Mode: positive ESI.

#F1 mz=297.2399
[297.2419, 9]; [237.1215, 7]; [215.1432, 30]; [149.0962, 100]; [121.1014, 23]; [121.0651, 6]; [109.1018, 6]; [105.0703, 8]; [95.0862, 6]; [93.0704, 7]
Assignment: Composition C16H34NaO3+; not identified further. Another ion of the same compound would help confirm this. It comes off at 10.9 min.

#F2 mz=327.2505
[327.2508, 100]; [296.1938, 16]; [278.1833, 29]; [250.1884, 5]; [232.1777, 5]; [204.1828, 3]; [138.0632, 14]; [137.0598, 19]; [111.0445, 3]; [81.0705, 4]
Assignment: Composition C17H36NaO4+; not identified further. Another ion of the same compound would help confirm this. It comes off at 10.6 min.

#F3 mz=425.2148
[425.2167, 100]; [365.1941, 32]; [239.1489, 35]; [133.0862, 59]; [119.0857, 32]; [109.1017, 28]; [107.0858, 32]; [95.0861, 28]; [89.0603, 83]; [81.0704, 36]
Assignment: C20H34NaO8+; most likely C20H34O8 as [M+Na]+. No structure assigned. A better scan would help confirm this. It comes off at 10.8 min.
Assigned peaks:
81.0704: C6H9+
89.0603: C4H9O2+
95.0861: C7H11+
107.0858: C8H11+
109.1017: C8H13+
119.0857: C9H11+
239.1489: C10H23O6+
365.1941: C18H30NaO6+ (loss of C2H4O2)
425.2167: precursor

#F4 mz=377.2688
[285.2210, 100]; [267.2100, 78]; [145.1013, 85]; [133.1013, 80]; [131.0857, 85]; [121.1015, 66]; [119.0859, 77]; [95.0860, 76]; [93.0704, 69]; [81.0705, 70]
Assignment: Composition C23H37O4+; not identified further. It comes off at 10.7 min.
Assigned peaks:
81.0705: C6H9+
93.0704: C7H9+
95.0860: C7H11+
119.0859: C9H11+
121.1015: C9H13+
131.0857: C10H11+

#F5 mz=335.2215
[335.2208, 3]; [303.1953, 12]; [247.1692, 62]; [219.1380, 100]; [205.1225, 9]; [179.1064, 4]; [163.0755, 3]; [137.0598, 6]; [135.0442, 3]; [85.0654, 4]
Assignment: C20H31O4+; most likely C20H30O4 as [M+H]+. No structure assigned. It comes off at 10.8 min.
Assigned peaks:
85.0654: C5H9O+
137.0598: C8H9O2+
179.1064: C11H15O2+
205.1225: C13H17O2+
219.1380: C14H19O2+
247.1692: C16H23O2+ (loss of C4H8O2)
335.2208: precursor

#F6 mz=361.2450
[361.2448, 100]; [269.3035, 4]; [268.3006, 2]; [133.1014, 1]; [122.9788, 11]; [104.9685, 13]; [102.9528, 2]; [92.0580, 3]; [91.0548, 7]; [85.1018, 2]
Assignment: Fragments with one fitting formula: 91.0548 C7H7+, 85.1018 C6H13+. Commonly read as 91.0548 (benzyl or tropylium), though other structures fit. Formula: undetermined. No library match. It comes off at 11.0 min.

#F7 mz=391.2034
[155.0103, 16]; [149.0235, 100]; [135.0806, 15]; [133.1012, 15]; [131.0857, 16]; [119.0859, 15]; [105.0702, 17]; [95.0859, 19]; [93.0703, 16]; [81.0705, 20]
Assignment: Composition C22H32O4P+; not identified further. Class: Organic phosphoric acids and derivatives. A better scan would help confirm this. It comes off at 10.7 min.
Assigned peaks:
81.0705: C6H9+
93.0703: C7H9+
95.0859: C7H11+
105.0702: C8H9+
119.0859: C9H11+
131.0857: C10H11+
135.0806: C9H11O+

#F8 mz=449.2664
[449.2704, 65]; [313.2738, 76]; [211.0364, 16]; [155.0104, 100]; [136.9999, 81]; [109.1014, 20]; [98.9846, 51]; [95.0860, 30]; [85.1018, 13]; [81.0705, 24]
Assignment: Fragments with one fitting formula: 109.1014 C8H13+, 95.0860 C7H11+, 85.1018 C6H13+, 81.0705 C6H9+. Ranked ion formulas (unconfirmed): C22H42O7P+ (score 0.44, explains 89%). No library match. It comes off at 10.8 min.

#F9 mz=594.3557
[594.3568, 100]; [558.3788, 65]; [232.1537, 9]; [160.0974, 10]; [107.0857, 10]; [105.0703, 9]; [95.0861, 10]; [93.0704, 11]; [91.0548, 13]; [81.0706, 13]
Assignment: Fragments with one fitting formula: 160.0974 C7H14NO3+, 107.0857 C8H11+, 105.0703 C8H9+, 95.0861 C7H11+, 93.0704 C7H9+, 91.0548 C7H7+, 81.0706 C6H9+. Commonly read as 91.0548 (benzyl or tropylium), though other structures fit. Formula: undetermined. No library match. It comes off at 10.6 min.

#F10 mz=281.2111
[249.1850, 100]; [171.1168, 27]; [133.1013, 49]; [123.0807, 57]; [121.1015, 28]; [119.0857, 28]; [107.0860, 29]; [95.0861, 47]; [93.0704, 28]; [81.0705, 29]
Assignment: A weak lead: FA 16:3;O methyl ester, C17H28O3, [M+H]+. It comes off at 10.6 min.
Assigned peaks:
81.0705: C6H9+
93.0704: C7H9+
95.0861: C7H11+
107.0860: C8H11+
119.0857: C9H11+
121.1015: C9H13+
123.0807: C8H11O+
249.1850: C16H25O2+ (loss of CH4O)

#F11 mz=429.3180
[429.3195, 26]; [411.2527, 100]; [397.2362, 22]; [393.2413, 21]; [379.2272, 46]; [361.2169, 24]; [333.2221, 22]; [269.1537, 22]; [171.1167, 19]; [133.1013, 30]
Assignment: Composition C22H46NaO6+; not identified further. Another ion of the same compound would help confirm this. It comes off at 10.9 min.

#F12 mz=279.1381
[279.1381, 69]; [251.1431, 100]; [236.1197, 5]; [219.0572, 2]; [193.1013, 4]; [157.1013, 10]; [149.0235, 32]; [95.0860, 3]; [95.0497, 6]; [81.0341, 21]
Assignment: Tentative composition C19H19O2+. It comes off at 10.6 min.
Assigned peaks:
81.0341: C5H5O+
95.0497: C6H7O+
157.1013: C12H13+
251.1431: C18H19O+ (loss of CO)
279.1381: precursor

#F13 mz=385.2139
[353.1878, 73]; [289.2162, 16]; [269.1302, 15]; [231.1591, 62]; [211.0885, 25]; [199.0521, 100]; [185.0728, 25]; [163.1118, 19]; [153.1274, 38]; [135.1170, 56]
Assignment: Neutral losses: CH4O to 353.1878. Fragments with one fitting formula: 163.1118 C11H15O+, 153.1274 C10H17O+, 135.1170 C10H15+. Ranked ion formulas (unconfirmed): C20H34O5P+ (score 0.27, explains 100%). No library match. It comes off at 11.0 min.

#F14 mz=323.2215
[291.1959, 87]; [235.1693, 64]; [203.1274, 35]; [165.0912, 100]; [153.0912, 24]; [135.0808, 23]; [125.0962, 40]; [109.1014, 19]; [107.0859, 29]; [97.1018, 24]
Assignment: C19H31O4+; most likely C19H30O4 as [M+H]+. No structure assigned. It comes off at 10.9 min.
Assigned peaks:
97.1018: C7H13+
107.0859: C8H11+
109.1014: C8H13+
125.0962: C8H13O+
135.0808: C9H11O+
153.0912: C9H13O2+
165.0912: C10H13O2+
235.1693: C15H23O2+ (loss of C4H8O2)
291.1959: C18H27O3+ (loss of CH4O)

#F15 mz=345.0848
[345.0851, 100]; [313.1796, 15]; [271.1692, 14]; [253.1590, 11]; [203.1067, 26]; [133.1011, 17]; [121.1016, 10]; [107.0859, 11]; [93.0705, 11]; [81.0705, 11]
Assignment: Fragments with one fitting formula: 121.1016 C9H13+, 107.0859 C8H11+, 93.0705 C7H9+, 81.0705 C6H9+. Formula: undetermined. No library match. It comes off at 10.8 min.

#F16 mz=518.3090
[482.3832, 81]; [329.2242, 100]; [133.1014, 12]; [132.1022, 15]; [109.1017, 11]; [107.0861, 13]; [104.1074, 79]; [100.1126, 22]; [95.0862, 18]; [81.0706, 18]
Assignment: Tentative composition C27H45NNaO7+. Another ion of the same compound would help confirm this. It comes off at 10.8 min.
Assigned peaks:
81.0706: C6H9+
95.0862: C7H11+
100.1126: C6H14N+
104.1074: C5H14NO+
107.0861: C8H11+
109.1017: C8H13+
132.1022: C6H14NO2+

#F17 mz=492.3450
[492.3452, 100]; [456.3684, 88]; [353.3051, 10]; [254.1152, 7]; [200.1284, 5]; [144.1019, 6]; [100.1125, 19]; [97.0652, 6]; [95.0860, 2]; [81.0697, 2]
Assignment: Fragments with one fitting formula: 144.1019 C7H14NO2+, 100.1125 C6H14N+, 97.0652 C6H9O+. Formula: undetermined. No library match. It comes off at 10.8 min.

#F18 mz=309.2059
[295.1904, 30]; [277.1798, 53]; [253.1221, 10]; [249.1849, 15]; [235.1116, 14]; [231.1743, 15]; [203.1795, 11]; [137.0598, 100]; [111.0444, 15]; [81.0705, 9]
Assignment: C18H29O4+; most likely C18H28O4 as [M+H]+. No structure assigned. It comes off at 10.7 min.
Assigned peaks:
81.0705: C6H9+
111.0444: C6H7O2+
137.0598: C8H9O2+
203.1795: C15H23+
231.1743: C16H23O+ (loss of C2H6O3)
249.1849: C16H25O2+ (loss of C2H4O2)
277.1798: C17H25O3+ (loss of CH4O)
295.1904: C17H27O4+ (loss of CH2)

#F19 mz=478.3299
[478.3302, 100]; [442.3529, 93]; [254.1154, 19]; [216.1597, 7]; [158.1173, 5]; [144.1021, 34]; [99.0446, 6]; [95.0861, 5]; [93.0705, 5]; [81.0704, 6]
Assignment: Fragments with one fitting formula: 144.1021 C7H14NO2+, 99.0446 C5H7O2+, 95.0861 C7H11+, 93.0705 C7H9+, 81.0704 C6H9+. Formula: undetermined. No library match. It comes off at 10.6 min.

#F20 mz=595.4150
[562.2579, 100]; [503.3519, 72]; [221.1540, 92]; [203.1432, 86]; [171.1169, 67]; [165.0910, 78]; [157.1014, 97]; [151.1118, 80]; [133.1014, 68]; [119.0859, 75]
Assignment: Fragments with one fitting formula: 171.1169 C13H15+, 157.1014 C12H13+, 151.1118 C10H15O+, 119.0859 C9H11+. Formula: undetermined. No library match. It comes off at 11.0 min.

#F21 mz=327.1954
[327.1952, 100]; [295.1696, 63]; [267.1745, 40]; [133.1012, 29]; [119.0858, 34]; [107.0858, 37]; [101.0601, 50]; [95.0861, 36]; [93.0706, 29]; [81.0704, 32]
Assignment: Tentative composition C21H27O3+. It comes off at 10.7 min.
Assigned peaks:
81.0704: C6H9+
93.0706: C7H9+
95.0861: C7H11+
101.0601: C5H9O2+
107.0858: C8H11+
119.0858: C9H11+
267.1745: C19H23O+ (loss of C2H4O2)
295.1696: C20H23O2+ (loss of CH4O)
327.1952: precursor

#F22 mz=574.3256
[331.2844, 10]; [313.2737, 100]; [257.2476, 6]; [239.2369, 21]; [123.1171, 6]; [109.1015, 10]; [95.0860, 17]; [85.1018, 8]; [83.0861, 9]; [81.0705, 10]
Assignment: A weak lead: SQMG 16:0, C25H48O11S, [M+NH4]+. It comes off at 10.6 min.
Assigned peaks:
81.0705: C6H9+
83.0861: C6H11+
85.1018: C6H13+
95.0860: C7H11+
109.1015: C8H13+
123.1171: C9H15+
239.2369: C16H31O+
257.2476: C16H33O2+
313.2737: C19H37O3+
331.2844: C19H39O4+

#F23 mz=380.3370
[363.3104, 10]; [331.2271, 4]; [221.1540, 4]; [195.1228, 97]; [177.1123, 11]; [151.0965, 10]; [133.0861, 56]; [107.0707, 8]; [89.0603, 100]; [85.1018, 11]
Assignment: [M+NH4]+ of C20H42O5; a weak lead is 3,6,9,12-Tetraoxatetracosan-1-ol, CCCCCCCCCCCCOCCOCCOCCOCCO or something close to it. Class: Organooxygen compounds. It comes off at 10.9 min.
Assigned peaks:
85.1018: C6H13+
107.0707: C4H11O3+
151.0965: C6H15O4+
195.1228: C8H19O5+
363.3104: C20H43O5+ (loss of NH3)
Structure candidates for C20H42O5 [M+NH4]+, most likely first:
3,6,9,12-Tetraoxatetracosan-1-ol, CCCCCCCCCCCCOCCOCCOCCOCCO 0.68
2-[2-[2-(2-dodecan-2-yloxyethoxy)ethoxy]ethoxy]ethanol, CCCCCCCCCCC(C)OCCOCCOCCOCCO 0.09
2-[2-[2-(2-dodecan-3-yloxyethoxy)ethoxy]ethoxy]ethanol, CCCCCCCCCC(CC)OCCOCCOCCOCCO 0.06
none of these 0.17

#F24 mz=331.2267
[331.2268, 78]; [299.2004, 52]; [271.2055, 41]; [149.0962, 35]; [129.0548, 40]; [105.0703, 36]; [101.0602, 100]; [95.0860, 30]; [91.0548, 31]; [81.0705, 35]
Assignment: A weak lead: FA 20:6;O methyl ester, C21H30O3, [M+H]+. It comes off at 10.8 min.
Assigned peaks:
81.0705: C6H9+
91.0548: C7H7+
95.0860: C7H11+
101.0602: C5H9O2+
105.0703: C8H9+
129.0548: C6H9O3+
149.0962: C10H13O+
271.2055: C19H27O+ (loss of C2H4O2)
299.2004: C20H27O2+ (loss of CH4O)
331.2268: precursor

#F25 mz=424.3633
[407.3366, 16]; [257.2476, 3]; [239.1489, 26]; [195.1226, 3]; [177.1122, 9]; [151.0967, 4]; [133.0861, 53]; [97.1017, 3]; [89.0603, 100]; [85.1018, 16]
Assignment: [M+NH4]+ of C22H46O6; probably Laureth-5, CCCCCCCCCCCCOCCOCCOCCOCCOCCO or a near isomer. Class: Organooxygen compounds. It comes off at 10.9 min.
Assigned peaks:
85.1018: C6H13+
151.0967: C6H15O4+
239.1489: C10H23O6+
407.3366: C22H47O6+ (loss of NH3)
Structure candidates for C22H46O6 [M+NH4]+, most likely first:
Laureth-5, CCCCCCCCCCCCOCCOCCOCCOCCOCCO 0.82
none of these 0.18

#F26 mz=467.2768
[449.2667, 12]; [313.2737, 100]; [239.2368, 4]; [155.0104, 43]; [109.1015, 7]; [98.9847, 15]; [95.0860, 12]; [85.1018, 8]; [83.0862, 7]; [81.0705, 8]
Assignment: Tentative composition C22H44O8P+. It comes off at 10.9 min.
Assigned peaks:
81.0705: C6H9+
83.0862: C6H11+
85.1018: C6H13+
95.0860: C7H11+
98.9847: H4O4P+
109.1015: C8H13+
155.0104: C3H8O5P+
239.2368: C16H31O+
313.2737: C19H37O3+
449.2667: C22H42O7P+ (loss of H2O)

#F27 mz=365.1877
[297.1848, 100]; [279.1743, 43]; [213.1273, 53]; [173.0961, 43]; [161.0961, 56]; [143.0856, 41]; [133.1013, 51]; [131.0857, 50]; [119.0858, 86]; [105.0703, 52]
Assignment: Ranked ion formulas (unconfirmed): C20H30O4P+ (score 0.80, explains 100%); C21H30ClO3+ (score 0.17, explains 100%). If right, neutral C20H29O4P, [M+H]+. If C20H30O4P+: main product ions: 279.1743 C20H23O+, 213.1273 C15H17O+, 173.0961 C12H13O+, 161.0961 C11H13O+, 143.0856 C11H11+, 131.0857 C10H11+, 119.0858 C9H11+, 105.0703 C8H9+. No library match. It comes off at 10.6 min.

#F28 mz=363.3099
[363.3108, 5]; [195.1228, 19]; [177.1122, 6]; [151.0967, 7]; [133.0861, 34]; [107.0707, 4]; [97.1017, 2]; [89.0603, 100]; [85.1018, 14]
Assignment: [M+H]+ of C20H42O5; a weak lead is 3,6,9,12-Tetraoxatetracosan-1-ol, CCCCCCCCCCCCOCCOCCOCCOCCO or something close to it. Class: Organooxygen compounds. It comes off at 10.9 min.
Assigned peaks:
85.1018: C6H13+
151.0967: C6H15O4+
195.1228: C8H19O5+
363.3108: precursor
Structure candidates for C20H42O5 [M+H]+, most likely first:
3,6,9,12-Tetraoxatetracosan-1-ol, CCCCCCCCCCCCOCCOCCOCCOCCO 0.30
2-[2-[2-[2-(3-methylundecoxy)ethoxy]ethoxy]ethoxy]ethanol, CCCCCCCCC(C)CCOCCOCCOCCOCCO 0.03
none of these 0.67

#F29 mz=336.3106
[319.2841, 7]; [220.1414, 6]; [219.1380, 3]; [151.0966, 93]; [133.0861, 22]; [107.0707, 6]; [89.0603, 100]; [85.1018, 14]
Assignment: [M+NH4]+ of C18H38O4; probably Triethylene Glycol Monododecyl Ether, CCCCCCCCCCCCOCCOCCOCCO or a near isomer. Class: Organooxygen compounds. It comes off at 10.9 min.
Assigned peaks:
85.1018: C6H13+
107.0707: C4H11O3+
151.0966: C6H15O4+
Structure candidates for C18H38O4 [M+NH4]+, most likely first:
Triethylene Glycol Monododecyl Ether, CCCCCCCCCCCCOCCOCCOCCO 0.72
2-[2-[2-(10-methylundecoxy)ethoxy]ethoxy]ethanol, CC(C)CCCCCCCCCOCCOCCOCCO 0.06
2-[2-[2-(3-methylundecoxy)ethoxy]ethoxy]ethanol, CCCCCCCCC(C)CCOCCOCCOCCO 0.05
2-[2-[2-(9-methylundecoxy)ethoxy]ethoxy]ethanol, CCC(C)CCCCCCCCOCCOCCOCCO 0.04
2-[2-[2-(5-methylundecoxy)ethoxy]ethoxy]ethanol, CCCCCCC(C)CCCCOCCOCCOCCO 0.03
none of these 0.10

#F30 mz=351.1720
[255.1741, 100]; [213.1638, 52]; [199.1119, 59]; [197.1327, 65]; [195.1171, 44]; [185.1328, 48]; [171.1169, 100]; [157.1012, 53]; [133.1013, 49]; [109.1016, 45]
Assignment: Fragments with one fitting formula: 171.1169 C13H15+, 157.1012 C12H13+, 109.1016 C8H13+. Formula: undetermined. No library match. It comes off at 10.7 min.

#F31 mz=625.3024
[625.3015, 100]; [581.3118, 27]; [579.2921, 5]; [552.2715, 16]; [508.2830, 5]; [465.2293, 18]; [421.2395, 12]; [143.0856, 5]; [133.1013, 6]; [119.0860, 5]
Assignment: C36H41N4O6+; most likely C36H40N4O6 as [M+H]+. No structure assigned. Class: Tetrapyrroles and derivatives. It comes off at 11.0 min.
Assigned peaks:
119.0860: C9H11+
143.0856: C11H11+
625.3015: precursor

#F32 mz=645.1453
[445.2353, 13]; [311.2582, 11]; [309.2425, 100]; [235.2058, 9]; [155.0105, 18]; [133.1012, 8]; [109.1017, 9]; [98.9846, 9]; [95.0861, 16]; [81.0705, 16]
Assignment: Fragments with one fitting formula: 109.1017 C8H13+, 95.0861 C7H11+, 81.0705 C6H9+. Formula: undetermined. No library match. It comes off at 10.5 min.

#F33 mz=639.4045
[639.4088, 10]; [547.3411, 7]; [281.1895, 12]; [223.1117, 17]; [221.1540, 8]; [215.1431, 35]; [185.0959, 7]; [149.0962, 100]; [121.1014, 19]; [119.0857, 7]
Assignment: Tentative composition C42H55O5+. It comes off at 10.9 min.
Assigned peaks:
119.0857: C9H11+
121.1014: C9H13+
149.0962: C10H13O+
185.0959: C13H13O+
215.1431: C15H19O+
221.1540: C14H21O2+
223.1117: C16H15O+
639.4088: precursor

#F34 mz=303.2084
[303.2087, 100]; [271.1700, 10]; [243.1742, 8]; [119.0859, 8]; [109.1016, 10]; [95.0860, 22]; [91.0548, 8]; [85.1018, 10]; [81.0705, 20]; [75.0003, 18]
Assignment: Tentative composition C18H32KO+. Another ion of the same compound would help confirm this. It comes off at 10.5 min.
Assigned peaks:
81.0705: C6H9+
85.1018: C6H13+
91.0548: C7H7+
95.0860: C7H11+
109.1016: C8H13+
119.0859: C9H11+
303.2087: precursor

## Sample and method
Source given for the study: environmental samples
Acquired on: Q Exactive
Preparation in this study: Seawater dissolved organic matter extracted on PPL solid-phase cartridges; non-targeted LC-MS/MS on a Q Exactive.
This injection: setting: California Current Ecosystem, summer 2019; material: seawater dissolved organic matter, PPL extract; extract: PPL solid-phase extraction
Data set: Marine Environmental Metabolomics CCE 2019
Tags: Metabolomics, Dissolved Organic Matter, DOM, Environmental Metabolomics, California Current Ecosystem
